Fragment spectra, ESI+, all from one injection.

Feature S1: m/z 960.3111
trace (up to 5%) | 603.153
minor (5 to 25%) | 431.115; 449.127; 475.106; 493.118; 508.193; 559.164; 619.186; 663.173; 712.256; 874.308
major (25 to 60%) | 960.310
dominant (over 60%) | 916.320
C43H55NNaO22+; most likely C43H55NO22 as [M+Na]+. No structure assigned. Class: Organooxygen compounds. It comes off at 6.0 min.
Peaks: 960.310 C43H55NNaO22+ (precursor); 916.320 C42H55NNaO20+; 663.173 C25H36NaO19+; 603.153 C23H32NaO17+; 475.106 C17H24NaO14+; 449.127 C16H26NaO13+

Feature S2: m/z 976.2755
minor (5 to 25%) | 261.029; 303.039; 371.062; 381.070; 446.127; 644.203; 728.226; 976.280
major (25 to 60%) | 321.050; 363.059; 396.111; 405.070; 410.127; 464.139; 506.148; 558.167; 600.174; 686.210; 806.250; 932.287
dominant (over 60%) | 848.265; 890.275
Precursor loses CO2 to 932.287, C3H2O3 to 890.275. Formula: undetermined. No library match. It comes off at 6.0 min.

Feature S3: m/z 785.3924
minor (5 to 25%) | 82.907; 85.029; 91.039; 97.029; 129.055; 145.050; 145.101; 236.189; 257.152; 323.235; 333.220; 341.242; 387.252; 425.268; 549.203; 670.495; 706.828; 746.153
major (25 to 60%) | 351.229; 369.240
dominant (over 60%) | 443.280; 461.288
Precursor loses C12H20O10 to 461.288. By mass alone: 145.101 C11H13+, 97.029 C5H5O2+, 91.039 C3H7O3+, 85.029 C4H5O2+. Formula: undetermined. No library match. It comes off at 6.1 min.

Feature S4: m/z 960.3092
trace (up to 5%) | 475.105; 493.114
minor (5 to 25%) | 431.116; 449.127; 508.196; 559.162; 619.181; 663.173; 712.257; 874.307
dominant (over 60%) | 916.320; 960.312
C43H55NNaO22+; most likely C43H55NO22 as [M+Na]+. No structure assigned. Class: Organooxygen compounds. It comes off at 6.1 min.
Peaks: 960.312 C43H55NNaO22+ (precursor); 916.320 C42H55NNaO20+; 712.257 C34H43NNaO14+; 449.127 C16H26NaO13+; 431.116 C16H24NaO12+

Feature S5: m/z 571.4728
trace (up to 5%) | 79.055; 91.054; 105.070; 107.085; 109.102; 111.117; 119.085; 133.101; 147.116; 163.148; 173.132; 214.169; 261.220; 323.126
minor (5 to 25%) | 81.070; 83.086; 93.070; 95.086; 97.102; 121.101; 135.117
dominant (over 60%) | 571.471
Tentative composition C37H63O4+. It comes off at 6.3 min.
Peaks: 571.471 C37H63O4+ (precursor); 173.132 C13H17+; 163.148 C12H19+; 135.117 C10H15+; 133.101 C10H13+; 121.101 C9H13+; 119.085 C9H11+; 111.117 C8H15+; 109.102 C8H13+; 107.085 C8H11+; 105.070 C8H9+; 97.102 C7H13+; 95.086 C7H11+; 93.070 C7H9+; 91.054 C7H7+; 83.086 C6H11+; 81.070 C6H9+; 79.055 C6H7+

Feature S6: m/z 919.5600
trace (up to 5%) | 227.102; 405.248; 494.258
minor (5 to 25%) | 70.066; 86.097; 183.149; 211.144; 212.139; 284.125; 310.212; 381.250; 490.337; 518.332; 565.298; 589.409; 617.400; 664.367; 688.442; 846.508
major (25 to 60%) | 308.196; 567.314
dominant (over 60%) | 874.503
Precursor loses C2H7N to 874.503. By mass alone: 86.097 C5H12N+, 70.066 C4H8N+. Formula: undetermined. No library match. It comes off at 6.4 min.

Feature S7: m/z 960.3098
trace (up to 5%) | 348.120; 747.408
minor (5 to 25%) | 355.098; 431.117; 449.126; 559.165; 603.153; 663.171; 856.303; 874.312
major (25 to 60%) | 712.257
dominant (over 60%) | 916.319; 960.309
C43H55NNaO22+; most likely C43H55NO22 as [M+Na]+. No structure assigned. Class: Organooxygen compounds. It comes off at 6.2 min.
Peaks: 960.309 C43H55NNaO22+ (precursor); 916.319 C42H55NNaO20+; 874.312 C40H53NNaO19+; 712.257 C34H43NNaO14+; 663.171 C32H32NaO14+; 603.153 C23H32NaO17+; 431.117 C16H24NaO12+; 355.098 C23H15O4+; 348.120 C19H19NNaO4+

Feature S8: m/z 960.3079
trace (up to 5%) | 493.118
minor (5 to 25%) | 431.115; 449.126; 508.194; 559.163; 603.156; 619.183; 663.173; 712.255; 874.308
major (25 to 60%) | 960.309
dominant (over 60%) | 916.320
C43H55NNaO22+; most likely C43H55NO22 as [M+Na]+. No structure assigned. Class: Organooxygen compounds. It comes off at 6.1 min.
Peaks: 960.309 C43H55NNaO22+ (precursor); 916.320 C42H55NNaO20+; 712.255 C25H46NO22+; 449.126 C16H26NaO13+

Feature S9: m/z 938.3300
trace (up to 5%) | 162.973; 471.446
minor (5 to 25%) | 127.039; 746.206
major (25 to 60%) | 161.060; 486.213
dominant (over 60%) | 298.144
C43H56NO22+; most likely C43H55NO22 as [M+H]+. No structure assigned. Class: Organooxygen compounds. It comes off at 6.3 min.
Peaks: 486.213 C26H32NO8+; 298.144 C18H20NO3+; 161.060 C10H9O2+

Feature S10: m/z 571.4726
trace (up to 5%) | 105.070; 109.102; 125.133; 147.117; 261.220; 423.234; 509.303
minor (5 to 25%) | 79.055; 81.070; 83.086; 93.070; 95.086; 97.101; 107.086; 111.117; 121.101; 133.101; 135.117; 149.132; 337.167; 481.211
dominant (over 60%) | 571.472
Composition C37H63O4+; not identified further. Class: Glycerolipids. It comes off at 6.2 min.
Peaks: 571.472 C37H63O4+ (precursor); 149.132 C11H17+; 147.117 C11H15+; 135.117 C10H15+; 133.101 C10H13+; 125.133 C9H17+; 121.101 C9H13+; 111.117 C8H15+; 109.102 C8H13+; 107.086 C8H11+; 105.070 C8H9+; 97.101 C7H13+; 95.086 C7H11+; 93.070 C7H9+; 83.086 C6H11+; 81.070 C6H9+; 79.055 C6H7+

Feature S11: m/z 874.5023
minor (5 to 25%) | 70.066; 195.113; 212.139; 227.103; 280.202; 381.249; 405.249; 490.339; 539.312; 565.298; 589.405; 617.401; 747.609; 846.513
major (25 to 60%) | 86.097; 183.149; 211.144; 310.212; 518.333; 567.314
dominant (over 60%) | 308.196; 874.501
By mass alone: 86.097 C5H12N+, 70.066 C4H8N+. Formula: undetermined. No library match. It comes off at 6.4 min.

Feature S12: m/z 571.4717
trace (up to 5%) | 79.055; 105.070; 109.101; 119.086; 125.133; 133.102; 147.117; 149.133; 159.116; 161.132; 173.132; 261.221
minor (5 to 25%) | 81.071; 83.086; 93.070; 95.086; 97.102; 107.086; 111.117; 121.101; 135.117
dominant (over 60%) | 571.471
Tentative composition C37H63O4+. It comes off at 6.4 min.
Peaks: 571.471 C37H63O4+ (precursor); 261.221 C18H29O+; 173.132 C13H17+; 159.116 C12H15+; 149.133 C11H17+; 147.117 C11H15+; 135.117 C10H15+; 133.102 C10H13+; 125.133 C9H17+; 121.101 C9H13+; 119.086 C9H11+; 111.117 C8H15+; 109.101 C8H13+; 107.086 C8H11+; 105.070 C8H9+; 97.102 C7H13+; 95.086 C7H11+; 93.070 C7H9+; 83.086 C6H11+; 81.071 C6H9+; 79.055 C6H7+

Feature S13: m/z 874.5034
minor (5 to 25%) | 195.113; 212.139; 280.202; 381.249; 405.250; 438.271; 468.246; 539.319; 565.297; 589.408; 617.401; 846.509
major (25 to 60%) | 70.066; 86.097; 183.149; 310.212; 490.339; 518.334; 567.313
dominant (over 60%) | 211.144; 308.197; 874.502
Tentative composition C44H74NO16+. What was isolated is the M+2 isotope of that ion. It comes off at 6.3 min.

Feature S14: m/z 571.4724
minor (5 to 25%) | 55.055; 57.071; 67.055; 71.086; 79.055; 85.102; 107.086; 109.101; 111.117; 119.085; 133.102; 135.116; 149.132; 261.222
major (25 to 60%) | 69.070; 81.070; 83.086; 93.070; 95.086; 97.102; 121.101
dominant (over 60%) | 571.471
Tentative composition C37H63O4+. It comes off at 6.4 min.
Peaks: 571.471 C37H63O4+ (precursor); 261.222 C18H29O+; 149.132 C11H17+; 135.116 C10H15+; 133.102 C10H13+; 121.101 C9H13+; 119.085 C9H11+; 111.117 C8H15+; 109.101 C8H13+; 107.086 C8H11+; 97.102 C7H13+; 95.086 C7H11+; 93.070 C7H9+; 85.102 C6H13+; 83.086 C6H11+; 81.070 C6H9+; 79.055 C6H7+; 71.086 C5H11+; 69.070 C5H9+; 67.055 C5H7+; 57.071 C4H9+; 55.055 C4H7+

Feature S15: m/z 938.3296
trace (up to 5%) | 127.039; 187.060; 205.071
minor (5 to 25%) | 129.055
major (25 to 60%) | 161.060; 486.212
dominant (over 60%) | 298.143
C43H56NO22+; most likely C43H55NO22 as [M+H]+. No structure assigned. Class: Organooxygen compounds. It comes off at 6.2 min.
Peaks: 486.212 C26H32NO8+; 298.143 C18H20NO3+; 205.071 C8H13O6+; 187.060 C8H11O5+; 161.060 C10H9O2+; 129.055 C6H9O3+

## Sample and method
Organism or sample type: Teucrium scorodonia
Mass spectrometer: Orbitrap Fusion
Sample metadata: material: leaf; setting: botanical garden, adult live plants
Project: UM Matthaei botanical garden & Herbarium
Tags: Plant peptides
